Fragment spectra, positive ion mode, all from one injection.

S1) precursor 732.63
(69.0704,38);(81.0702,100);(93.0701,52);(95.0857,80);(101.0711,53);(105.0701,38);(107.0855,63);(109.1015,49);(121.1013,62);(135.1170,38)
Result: Fragments with one fitting formula: 109.1015 C8H13+, 107.0855 C8H11+, 105.0701 C8H9+, 101.0711 C4H9N2O+, 95.0857 C7H11+, 93.0701 C7H9+, 81.0702 C6H9+, 69.0704 C5H9+. Elutes at 624 s.

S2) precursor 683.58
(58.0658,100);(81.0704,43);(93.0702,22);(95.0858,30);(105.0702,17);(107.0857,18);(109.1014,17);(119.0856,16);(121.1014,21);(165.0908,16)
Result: Fragments with one fitting formula: 119.0856 C9H11+, 109.1014 C8H13+, 107.0857 C8H11+, 105.0702 C8H9+, 95.0858 C7H11+, 93.0702 C7H9+, 81.0704 C6H9+, 58.0658 C3H8N+. Elutes at 564 s.

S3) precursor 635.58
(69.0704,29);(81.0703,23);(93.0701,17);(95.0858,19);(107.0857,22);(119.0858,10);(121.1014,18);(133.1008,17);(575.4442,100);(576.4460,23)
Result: Fragments with one fitting formula: 119.0858 C9H11+, 107.0857 C8H11+, 95.0858 C7H11+, 93.0701 C7H9+, 81.0703 C6H9+, 69.0704 C5H9+. Elutes at 600 s.

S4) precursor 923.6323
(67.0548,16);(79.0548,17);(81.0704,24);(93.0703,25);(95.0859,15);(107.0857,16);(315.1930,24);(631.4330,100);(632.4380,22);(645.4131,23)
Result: Fragments with one fitting formula: 107.0857 C8H11+, 95.0859 C7H11+, 93.0703 C7H9+, 81.0704 C6H9+, 79.0548 C6H7+, 67.0548 C5H7+. Elutes at 618 s.

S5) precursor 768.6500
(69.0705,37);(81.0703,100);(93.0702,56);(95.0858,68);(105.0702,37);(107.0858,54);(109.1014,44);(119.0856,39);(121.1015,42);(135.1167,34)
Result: Fragments with one fitting formula: 119.0856 C9H11+, 109.1014 C8H13+, 107.0858 C8H11+, 105.0702 C8H9+, 95.0858 C7H11+, 93.0702 C7H9+, 81.0703 C6H9+, 69.0705 C5H9+. Elutes at 545 s.

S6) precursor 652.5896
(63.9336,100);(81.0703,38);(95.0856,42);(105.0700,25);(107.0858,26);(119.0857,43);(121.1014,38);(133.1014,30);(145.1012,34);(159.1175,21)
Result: Fragments with one fitting formula: 159.1175 C12H15+, 119.0857 C9H11+, 107.0858 C8H11+, 105.0700 C8H9+, 95.0856 C7H11+, 81.0703 C6H9+. Elutes at 557 s.

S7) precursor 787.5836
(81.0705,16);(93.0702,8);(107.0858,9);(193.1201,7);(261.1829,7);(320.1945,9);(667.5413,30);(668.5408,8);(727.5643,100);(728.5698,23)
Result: Fragments with one fitting formula: 107.0858 C8H11+, 93.0702 C7H9+, 81.0705 C6H9+. Elutes at 587 s.

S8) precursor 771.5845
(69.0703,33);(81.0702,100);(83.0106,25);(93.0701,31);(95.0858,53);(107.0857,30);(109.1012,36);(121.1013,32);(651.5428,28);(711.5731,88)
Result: Fragments with one fitting formula: 109.1012 C8H13+, 107.0857 C8H11+, 95.0858 C7H11+, 93.0701 C7H9+, 81.0702 C6H9+, 69.0703 C5H9+. Elutes at 617 s.

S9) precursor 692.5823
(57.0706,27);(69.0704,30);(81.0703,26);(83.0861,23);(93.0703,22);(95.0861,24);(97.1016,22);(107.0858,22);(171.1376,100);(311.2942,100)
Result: Fragments with one fitting formula: 107.0858 C8H11+, 97.1016 C7H13+, 95.0861 C7H11+, 93.0703 C7H9+, 83.0861 C6H11+, 81.0703 C6H9+, 69.0704 C5H9+, 57.0706 C4H9+. Elutes at 567 s.

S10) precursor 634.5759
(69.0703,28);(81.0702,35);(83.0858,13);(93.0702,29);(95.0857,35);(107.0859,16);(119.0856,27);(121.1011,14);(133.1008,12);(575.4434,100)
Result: Fragments with one fitting formula: 119.0856 C9H11+, 107.0859 C8H11+, 95.0857 C7H11+, 93.0702 C7H9+, 83.0858 C6H11+, 81.0702 C6H9+, 69.0703 C5H9+. Elutes at 599 s.

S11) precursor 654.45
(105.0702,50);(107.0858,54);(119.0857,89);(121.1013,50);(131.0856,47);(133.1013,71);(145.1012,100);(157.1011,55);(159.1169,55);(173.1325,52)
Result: Fragments with one fitting formula: 173.1325 C13H17+, 159.1169 C12H15+, 157.1011 C12H13+, 131.0856 C10H11+, 119.0857 C9H11+, 107.0858 C8H11+, 105.0702 C8H9+. Elutes at 549 s.

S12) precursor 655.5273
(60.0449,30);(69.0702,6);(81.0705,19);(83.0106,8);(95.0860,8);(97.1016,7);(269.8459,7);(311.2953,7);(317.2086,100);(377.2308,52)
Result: Fragments with one fitting formula: 97.1016 C7H13+, 95.0860 C7H11+, 81.0705 C6H9+, 69.0702 C5H9+, 60.0449 C2H6NO+. Elutes at 655 s.

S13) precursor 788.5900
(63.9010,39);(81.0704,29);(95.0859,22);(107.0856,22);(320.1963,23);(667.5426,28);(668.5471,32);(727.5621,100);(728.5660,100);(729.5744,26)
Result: Fragments with one fitting formula: 107.0856 C8H11+, 95.0859 C7H11+, 81.0704 C6H9+. Elutes at 587 s.

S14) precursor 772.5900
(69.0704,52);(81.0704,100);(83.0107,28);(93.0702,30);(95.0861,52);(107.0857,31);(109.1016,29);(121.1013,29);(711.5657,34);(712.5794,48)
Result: Fragments with one fitting formula: 109.1016 C8H13+, 107.0857 C8H11+, 95.0861 C7H11+, 93.0702 C7H9+, 81.0704 C6H9+, 69.0704 C5H9+. Elutes at 618 s.

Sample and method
Source: Euphorbiaceae
Acquired on: Q-Exactive Plus
Preparation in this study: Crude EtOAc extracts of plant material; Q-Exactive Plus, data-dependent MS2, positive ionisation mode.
This injection: method: Q-Exactive Plus, ddMS2, positive mode; extract: ethyl acetate; material: plant crude extract; setting: New Caledonia
Study: New Caledonian Euphorbiaceae part1
Repository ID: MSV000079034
